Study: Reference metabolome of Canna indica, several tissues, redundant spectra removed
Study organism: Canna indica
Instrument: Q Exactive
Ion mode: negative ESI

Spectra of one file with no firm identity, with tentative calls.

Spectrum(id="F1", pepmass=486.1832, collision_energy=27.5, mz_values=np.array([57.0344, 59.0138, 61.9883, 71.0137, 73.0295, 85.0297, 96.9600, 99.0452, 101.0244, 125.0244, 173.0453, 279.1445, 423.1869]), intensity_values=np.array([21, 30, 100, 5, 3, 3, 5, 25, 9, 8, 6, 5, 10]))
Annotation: Fragments with one fitting formula: 125.0244 C6H5O3-, 101.0244 C4H5O3-, 99.0452 C5H7O2-, 59.0138 C2H3O2-, 57.0344 C3H5O-. No confident formula. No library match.

Spectrum(id="F2", pepmass=486.3072, collision_energy=27.5, mz_values=np.array([57.0345, 59.0138, 61.9882, 84.0455, 102.0561, 123.0451, 128.0353, 139.1129, 146.0461, 185.1183, 198.1865, 309.2436, 311.2237, 327.2531, 339.2535, 352.2853, 357.2643, 358.2690, 442.3167, 468.2969, 486.3073]), intensity_values=np.array([2, 3, 1, 5, 15, 3, 31, 2, 2, 1, 2, 1, 2, 3, 3, 2, 42, 2, 9, 4, 100]), ion=["C3H5O-", "C2H3O2-", "", "C4H6NO-", "C4H8NO2-", "C7H7O2-", "C5H6NO3-", "C9H15O-", "C5H8NO4-", "", "C12H24NO-", "", "C18H31O4- (C7H13NO4 lost)", "", "", "", "", "", "", "C25H42NO7- (H2O lost)", "C25H44NO8- precursor"])
Annotation: The ion is C25H44NO8-. Likely class: Carboxylic acids and derivatives.

Spectrum(id="F3", pepmass=487.1303, collision_energy=27.5, mz_values=np.array([71.0138, 99.0088, 101.0245, 145.0143, 145.0621, 146.0458, 191.0557]), intensity_values=np.array([13, 8, 44, 100, 10, 5, 4]), ion=["C3H3O2-", "C4H3O3-", "C4H5O3-", "C5H5O5-", "", "", ""])
Annotation: Likely formula C17H28O16 ([M-H]-, ion C17H27O16-).

Spectrum(id="F4", pepmass=487.1821, collision_energy=27.5, mz_values=np.array([57.0344, 59.0138, 61.9883, 71.0138, 73.0295, 83.0138, 89.0242, 99.0452, 101.0244, 113.0243, 131.0347, 143.0865, 159.1182, 161.0246, 161.0454, 177.1282, 205.1229, 221.1181, 427.1987, 443.1920, 444.1956]), intensity_values=np.array([9, 82, 12, 26, 52, 11, 5, 8, 32, 5, 3, 19, 18, 4, 8, 5, 4, 59, 3, 100, 8]), ion=["C3H5O-", "C2H3O2-", "", "C3H3O2-", "C3H5O2-", "C4H3O2-", "C3H5O3-", "C5H7O2-", "C4H5O3-", "C5H5O3-", "", "C11H11-", "C12H15-", "", "C6H9O5-", "C12H17O-", "", "", "", "", ""])
Annotation: The ion is C22H31O12-.

Spectrum(id="F5", pepmass=487.2182, collision_energy=27.5, mz_values=np.array([59.0138, 61.9883, 71.0138, 72.9931, 73.0294, 81.0344, 83.0137, 85.0294, 89.0244, 96.9602, 101.0244, 102.0562, 112.9857, 113.0248, 116.9286, 119.0353, 119.0503, 121.0298, 123.0452, 128.0354, 134.0373, 135.0450, 149.0240, 161.0239, 167.0346, 178.0268, 211.0247, 221.1541, 293.1029, 358.2670, 383.2043, 401.2177, 443.2283, 444.2317]), intensity_values=np.array([56, 3, 34, 9, 28, 10, 8, 5, 7, 4, 23, 8, 3, 9, 5, 3, 5, 4, 22, 7, 8, 6, 4, 4, 4, 7, 7, 13, 7, 4, 7, 22, 100, 6]), ion=["C2H3O2-", "", "C3H3O2-", "C2HO3-", "C3H5O2-", "C5H5O-", "C4H3O2-", "C4H5O2-", "C3H5O3-", "", "C4H5O3-", "", "", "C5H5O3-", "", "", "C8H7O-", "", "C7H7O2-", "", "", "C8H7O2-", "", "", "C8H7O4-", "", "C9H7O6-", "", "", "", "", "", "", ""])
Annotation: Likely formula C23H36O11 ([M-H]-, ion C23H35O11-).

Spectrum(id="F6", pepmass=487.2334, collision_energy=27.5, mz_values=np.array([127.1126, 130.0424, 146.0371, 158.0373, 159.0450, 160.0529, 161.0237, 171.1027, 172.0531, 173.0455, 173.0602, 174.0685, 197.0605, 197.1181, 201.1130, 213.1130, 215.1287, 227.1076, 228.1115, 229.1231, 241.1228, 243.1394, 271.1336, 359.1505, 374.1725, 407.2230, 425.2334, 443.2435, 444.2468]), intensity_values=np.array([4, 3, 4, 8, 15, 4, 4, 12, 5, 3, 14, 18, 3, 5, 4, 11, 70, 100, 6, 11, 3, 8, 12, 12, 9, 5, 15, 73, 6]), ion=["", "", "", "", "C10H7O2-", "", "", "C9H15O3-", "", "", "", "C11H10O2-•", "", "C11H17O3-", "C10H17O4-", "", "C11H19O4-", "C15H15O2-", "", "", "", "C16H19O2-", "", "C20H23O6- (C7H12O2 lost)", "", "C26H31O4- (CH4O4 lost)", "", "", ""])
Annotation: Best ion formula, uncertain: C27H35O8-.

Spectrum(id="F7", pepmass=489.1978, collision_energy=27.5, mz_values=np.array([57.0344, 59.0138, 61.9882, 69.0345, 71.0138, 73.0294, 74.9910, 83.0138, 85.0294, 89.0243, 96.9600, 101.0242, 113.0244, 118.9808, 123.0818, 143.0352, 161.0451, 165.0575, 175.1124, 211.1358, 385.1869, 403.1966, 445.2025]), intensity_values=np.array([6, 100, 5, 4, 29, 27, 8, 8, 8, 12, 4, 28, 19, 94, 3, 4, 8, 3, 9, 3, 20, 5, 10]), ion=["C3H5O-", "C2H3O2-", "", "C4H5O-", "C3H3O2-", "C3H5O2-", "", "C4H3O2-", "C4H5O2-", "C3H5O3-", "", "C4H5O3-", "C5H5O3-", "", "", "C6H7O4-", "", "", "", "", "", "", ""])
Annotation: Likely formula C22H34O12 ([M-H]-, ion C22H33O12-).

Spectrum(id="F8", pepmass=489.2344, collision_energy=27.5, mz_values=np.array([59.0138, 177.0192, 227.0348, 255.0299, 284.0324, 285.0396]), intensity_values=np.array([100, 12, 7, 14, 25, 9]), ion=["C2H3O2-", "C9H5O4-", "", "", "", ""])
Annotation: Best ion formula, uncertain: C23H37O11-.

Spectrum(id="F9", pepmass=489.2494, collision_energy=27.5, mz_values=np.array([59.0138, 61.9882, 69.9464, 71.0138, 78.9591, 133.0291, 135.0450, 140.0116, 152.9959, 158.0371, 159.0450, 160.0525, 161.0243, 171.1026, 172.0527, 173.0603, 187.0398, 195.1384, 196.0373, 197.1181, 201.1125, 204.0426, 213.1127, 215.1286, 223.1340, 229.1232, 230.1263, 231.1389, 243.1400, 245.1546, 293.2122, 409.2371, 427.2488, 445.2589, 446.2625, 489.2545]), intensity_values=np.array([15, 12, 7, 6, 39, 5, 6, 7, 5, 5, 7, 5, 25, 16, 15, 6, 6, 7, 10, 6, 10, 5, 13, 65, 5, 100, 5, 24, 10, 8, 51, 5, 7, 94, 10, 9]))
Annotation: Best ion formula, uncertain: C27H37O8-.

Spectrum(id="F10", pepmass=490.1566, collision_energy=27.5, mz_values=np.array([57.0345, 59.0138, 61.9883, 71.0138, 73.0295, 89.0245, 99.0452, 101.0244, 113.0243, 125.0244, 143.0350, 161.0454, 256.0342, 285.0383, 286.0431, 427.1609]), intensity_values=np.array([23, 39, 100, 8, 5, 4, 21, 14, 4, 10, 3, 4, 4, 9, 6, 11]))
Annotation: Fragments with one fitting formula: 125.0244 C6H5O3-, 101.0244 C4H5O3-, 99.0452 C5H7O2-, 73.0295 C3H5O2-, 71.0138 C3H3O2-, 59.0138 C2H3O2-, 57.0345 C3H5O-. No confident formula. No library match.

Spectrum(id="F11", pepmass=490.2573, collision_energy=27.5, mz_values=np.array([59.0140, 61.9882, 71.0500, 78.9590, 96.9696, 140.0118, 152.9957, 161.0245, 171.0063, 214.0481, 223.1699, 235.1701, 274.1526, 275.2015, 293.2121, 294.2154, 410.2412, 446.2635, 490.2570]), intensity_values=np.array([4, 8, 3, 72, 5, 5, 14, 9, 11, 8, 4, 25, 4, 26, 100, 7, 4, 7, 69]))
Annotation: The ion is C23H41NO8P-.

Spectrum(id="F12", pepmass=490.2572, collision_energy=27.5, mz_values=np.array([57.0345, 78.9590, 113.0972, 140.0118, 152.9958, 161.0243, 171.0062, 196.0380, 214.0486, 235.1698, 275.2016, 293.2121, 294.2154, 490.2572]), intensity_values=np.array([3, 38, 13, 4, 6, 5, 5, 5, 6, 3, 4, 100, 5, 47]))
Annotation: The ion is C23H41NO8P-.

Spectrum(id="F13", pepmass=491.1402, collision_energy=27.5, mz_values=np.array([59.0138, 60.9930, 71.0138, 87.0088, 88.9880, 89.0245, 91.0189, 101.0244, 108.0218, 113.0246, 123.0452, 151.0034, 152.0114, 153.0559, 166.0272, 167.0349, 181.0509, 194.0219, 209.0454, 239.0561, 269.0668, 311.0779, 491.1403]), intensity_values=np.array([12, 3, 10, 7, 25, 7, 7, 6, 7, 6, 31, 5, 12, 5, 4, 100, 5, 4, 30, 5, 13, 7, 44]), ion=["C2H3O2-", "", "C3H3O2-", "C3H3O3-", "C2HO4-", "C3H5O3-", "", "C4H5O3-", "", "C5H5O3-", "C7H7O2-", "", "C7H4O4-•", "C8H9O3-", "", "C8H7O4-", "C9H9O4-", "", "C10H9O5-", "C11H11O6-", "C12H13O7-", "C14H15O8- (C6H12O6 lost)", "C20H27O14- precursor"])
Annotation: [M-H]- of C20H28O14; a weak lead is COc1cc(C(=O)OCC2OC(OC3OC(CO)C(O)C(O)C3O)C(O)C(O)C2O)ccc1O or something close to it. Likely class: Tannins.
Chance of each structure for C20H28O14 [M-H]-: 6-O-Vanilloylsucrose, COc1cc(C(=O)OCC2OC(OC3(CO)OC(CO)C(O)C3O)C(O)C(O)C2O)ccc1O, p=0.30 | COc1cc(C(=O)OCC2OC(OC3OC(CO)C(O)C(O)C3O)C(O)C(O)C2O)ccc1O, p=0.10 | none of these, p=0.60

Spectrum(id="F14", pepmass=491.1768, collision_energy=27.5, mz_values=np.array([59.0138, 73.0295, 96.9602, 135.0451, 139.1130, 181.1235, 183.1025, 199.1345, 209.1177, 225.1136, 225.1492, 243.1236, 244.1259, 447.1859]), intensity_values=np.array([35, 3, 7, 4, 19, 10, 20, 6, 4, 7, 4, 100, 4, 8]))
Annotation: Likely formula C21H32O13 ([M-H]-, ion C21H31O13-).

Spectrum(id="F15", pepmass=491.2133, collision_energy=27.5, mz_values=np.array([57.0345, 59.0138, 60.9931, 61.9881, 71.0138, 72.9931, 73.0294, 83.0138, 85.0296, 87.0087, 88.9881, 89.0245, 95.0137, 96.9598, 101.0245, 113.0244, 119.0351, 125.0246, 135.0448, 143.0351, 149.0452, 161.0455, 179.0354, 179.0549, 219.1019, 387.2028, 405.2128, 447.2232]), intensity_values=np.array([5, 100, 11, 4, 27, 5, 8, 5, 11, 4, 65, 18, 4, 4, 15, 23, 6, 4, 5, 3, 3, 7, 4, 5, 4, 41, 7, 9]), ion=["C3H5O-", "C2H3O2-", "CHO3-", "", "C3H3O2-", "C2HO3-", "C3H5O2-", "C4H3O2-", "C4H5O2-", "", "C2HO4-", "C3H5O3-", "", "", "C4H5O3-", "C5H5O3-", "C4H7O4-", "", "C8H7O2-", "", "", "C6H9O5-", "", "", "", "C19H31O8- (C3H4O4 lost)", "", ""])
Annotation: Likely formula C22H36O12 ([M-H]-, ion C22H35O12-).
